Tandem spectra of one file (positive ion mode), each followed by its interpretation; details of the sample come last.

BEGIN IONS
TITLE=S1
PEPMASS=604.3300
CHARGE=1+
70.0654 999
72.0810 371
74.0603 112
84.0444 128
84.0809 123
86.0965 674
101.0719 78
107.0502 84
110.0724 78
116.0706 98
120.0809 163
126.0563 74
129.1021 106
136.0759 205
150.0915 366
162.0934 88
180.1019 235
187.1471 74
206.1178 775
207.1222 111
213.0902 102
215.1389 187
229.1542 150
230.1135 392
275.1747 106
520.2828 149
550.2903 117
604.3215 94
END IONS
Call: Low-mass fragments fit 120.0809 C8H10N+, 116.0706 C5H10NO2+, 107.0502 C7H7O+, 101.0719 C4H9N2O+, 86.0965 C5H12N+, 84.0809 C5H10N+, 84.0444 C4H6NO+, 74.0603 C3H8NO+, 72.0810 C4H10N+, 70.0654 C4H8N+. It comes off at 2.3 min.

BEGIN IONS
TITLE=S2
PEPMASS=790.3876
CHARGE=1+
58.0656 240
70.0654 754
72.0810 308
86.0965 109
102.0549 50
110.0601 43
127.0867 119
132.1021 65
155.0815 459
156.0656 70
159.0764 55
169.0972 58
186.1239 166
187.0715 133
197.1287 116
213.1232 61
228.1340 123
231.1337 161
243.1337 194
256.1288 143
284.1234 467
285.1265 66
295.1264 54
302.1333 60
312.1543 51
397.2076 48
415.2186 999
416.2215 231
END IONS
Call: Low-mass fragments fit 159.0764 C6H11N2O3+, 102.0549 C4H8NO2+, 86.0965 C5H12N+, 72.0810 C4H10N+, 70.0654 C4H8N+, 58.0656 C3H8N+. It comes off at 2.3 min.

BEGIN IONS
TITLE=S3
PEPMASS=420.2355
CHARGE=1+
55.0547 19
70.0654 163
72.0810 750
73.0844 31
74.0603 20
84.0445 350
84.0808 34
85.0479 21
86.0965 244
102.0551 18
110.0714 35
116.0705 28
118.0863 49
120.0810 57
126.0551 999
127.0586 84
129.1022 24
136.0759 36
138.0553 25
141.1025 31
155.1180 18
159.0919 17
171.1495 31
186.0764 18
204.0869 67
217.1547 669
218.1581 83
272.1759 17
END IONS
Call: Ion formula probably C18H34N3O8+. Confidence 0.52. It comes off at 2.3 min.
Annotated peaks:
  70.0654 C4H8N+
  72.0810 C4H10N+
  84.0445 C4H6NO+
  86.0965 C5H12N+
  118.0863 C5H12NO2+
  120.0810 C8H10N+
  126.0551 C6H8NO2+
  204.0869 C8H14NO5+
  217.1547 C10H21N2O3+

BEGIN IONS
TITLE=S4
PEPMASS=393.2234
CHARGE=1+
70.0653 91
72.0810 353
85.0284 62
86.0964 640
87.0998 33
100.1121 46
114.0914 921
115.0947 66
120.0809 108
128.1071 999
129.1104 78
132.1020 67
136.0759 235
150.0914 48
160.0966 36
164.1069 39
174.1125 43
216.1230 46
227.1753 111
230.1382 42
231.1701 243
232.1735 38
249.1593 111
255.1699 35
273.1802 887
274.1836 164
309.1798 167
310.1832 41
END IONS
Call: C17H33N2O8+; most likely C17H32N2O8 as [M+H]+. No structure assigned. Likely class: Carboxylic acids and derivatives. Confidence 0.85. It comes off at 2.3 min.
Annotated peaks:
  70.0653 C4H8N+
  72.0810 C4H10N+
  85.0284 C4H5O2+
  86.0964 C5H12N+
  100.1121 C6H14N+
  114.0914 C6H12NO+
  120.0809 C8H10N+
  128.1071 C7H14NO+
  132.1020 C6H14NO2+
  136.0759 C8H10NO+
  150.0914 C9H12NO+
  174.1125 C8H16NO3+
  216.1230 C10H18NO4+
  227.1753 C12H23N2O2+
  230.1382 C11H20NO4+
  231.1701 C11H23N2O3+
  249.1593 C14H21N2O2+
  273.1802 C13H25N2O4+
  309.1798 C16H25N2O4+

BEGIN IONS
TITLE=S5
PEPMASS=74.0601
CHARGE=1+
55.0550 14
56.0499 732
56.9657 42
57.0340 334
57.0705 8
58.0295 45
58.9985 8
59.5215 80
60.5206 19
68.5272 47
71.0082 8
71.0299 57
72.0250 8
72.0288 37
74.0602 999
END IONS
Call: C3H8NO+; most likely C3H7NO as [M+H]+. No structure assigned. Confidence 0.99. It comes off at 2.2 min.
Annotated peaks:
  56.0499 C3H6N+
  57.0340 C3H5O+
  58.0295 C2H4NO+
  74.0602 C3H8NO+ (precursor)
Possible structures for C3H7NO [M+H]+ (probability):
  Aminoacetone, CC(=O)CN 0.26
  Propanamide, CCC(N)=O 0.04
  3-Aminopropanal, NCCC=O 0.03
  other 0.67

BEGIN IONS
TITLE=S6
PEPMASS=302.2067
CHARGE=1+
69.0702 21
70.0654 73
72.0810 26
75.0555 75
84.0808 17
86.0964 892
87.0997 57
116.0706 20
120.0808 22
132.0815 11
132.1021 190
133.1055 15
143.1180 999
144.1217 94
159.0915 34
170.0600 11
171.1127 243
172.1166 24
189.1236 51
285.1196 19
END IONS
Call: Tentatively Gly-Leu-Ile, CCC(C)C(NC(=O)C(CC(C)C)NC(=O)CN)C(=O)O or a related isomer (C14H27N3O4, [M+H]+). Confidence 0.50. It comes off at 2.3 min.
Annotated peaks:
  70.0654 C4H8N+
  75.0555 C2H7N2O+
  86.0964 C5H12N+
  132.1021 C6H14NO2+
  143.1180 C7H15N2O+
  171.1127 C8H15N2O2+
  189.1236 C8H17N2O3+
Possible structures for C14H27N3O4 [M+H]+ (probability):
  Gly-Ile-Ile, CCC(C)C(NC(=O)C(NC(=O)CN)C(C)CC)C(=O)O 0.17
  Gly-Leu-Ile, CCC(C)C(NC(=O)C(CC(C)C)NC(=O)CN)C(=O)O 0.05
  Gly-Ile-Leu, CCC(C)C(NC(=O)CN)C(=O)NC(CC(C)C)C(=O)O 0.04
  other 0.74

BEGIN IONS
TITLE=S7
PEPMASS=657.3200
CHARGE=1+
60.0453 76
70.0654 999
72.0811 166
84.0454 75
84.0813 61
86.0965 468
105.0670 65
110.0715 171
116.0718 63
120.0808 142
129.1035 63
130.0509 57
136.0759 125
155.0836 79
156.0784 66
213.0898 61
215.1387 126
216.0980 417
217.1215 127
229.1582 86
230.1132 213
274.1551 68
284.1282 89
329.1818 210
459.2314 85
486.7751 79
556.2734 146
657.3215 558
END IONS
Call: C30H46N6NaO9+; most likely C30H46N6O9 as [M+Na]+. No structure assigned. This ion alone may not settle the call. Confidence 0.70. It comes off at 2.3 min.
Annotated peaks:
  60.0453 C2H6NO+
  70.0654 C4H8N+
  72.0811 C4H10N+
  84.0454 C4H6NO+
  84.0813 C5H10N+
  86.0965 C5H12N+
  110.0715 C5H8N3+
  120.0808 C8H10N+
  130.0509 C5H8NO3+
  136.0759 C8H10NO+
  156.0784 C9H11NNa+
  215.1387 C10H19N2O3+
  216.0980 C8H14N3O4+
  217.1215 C14H17O2+
  229.1582 C16H21O+
  230.1132 C9H16N3O4+
  284.1282 C17H18NO3+
  657.3215 C30H46N6NaO9+ (precursor)

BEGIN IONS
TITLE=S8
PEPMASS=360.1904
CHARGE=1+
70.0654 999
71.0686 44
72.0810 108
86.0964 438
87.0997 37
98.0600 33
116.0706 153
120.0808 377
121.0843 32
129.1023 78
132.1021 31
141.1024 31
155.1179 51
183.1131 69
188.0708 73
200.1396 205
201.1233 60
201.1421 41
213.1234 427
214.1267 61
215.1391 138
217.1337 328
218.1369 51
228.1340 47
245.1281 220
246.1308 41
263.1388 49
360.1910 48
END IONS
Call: Tentatively Phe-Pro-Pro, NC(Cc1ccccc1)C(=O)N1CCCC1C(=O)N1CCCC1C(=O)O or a related isomer (C19H25N3O4, [M+H]+). This scan alone may not settle the call. Confidence 0.64. It comes off at 2.3 min.
Annotated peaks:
  70.0654 C4H8N+
  72.0810 C4H10N+
  86.0964 C5H12N+
  116.0706 C5H10NO2+
  120.0808 C8H10N+
  129.1023 C6H13N2O+
  155.1179 C8H15N2O+
  183.1131 C9H15N2O2+
  188.0708 C11H10NO2+
  200.1396 C9H18N3O2+
  201.1233 C9H17N2O3+
  213.1234 C10H17N2O3+
  215.1391 C10H19N2O3+
  217.1337 C13H17N2O+
  228.1340 C10H18N3O3+
  245.1281 C14H17N2O2+
  263.1388 C14H19N2O3+
  360.1910 C19H26N3O4+ (precursor)
Possible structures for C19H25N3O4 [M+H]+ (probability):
  Phe-Pro-Pro, NC(Cc1ccccc1)C(=O)N1CCCC1C(=O)N1CCCC1C(=O)O 0.64
  other 0.36

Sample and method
Sample origin: Mus musculus
Mass spectrometer: Q Exactive
Study design: Atherosclerosis-prone Ldlr knockout mice on a high-fat diet were exposed to intermittent hypoxia and hypercapnia (modelling obstructive sleep apnea) or air. Feces were collected longitudinally over 6 weeks to compare gut metabolome changes between exposed and control mice.
Health: healthy
Genotype: Ldlr knockout
Method: RPLC positive mode Q Exactive
Material: feces
Time: age 14 weeks
Treatment: air (control)
Medium: high-fat diet
Dataset: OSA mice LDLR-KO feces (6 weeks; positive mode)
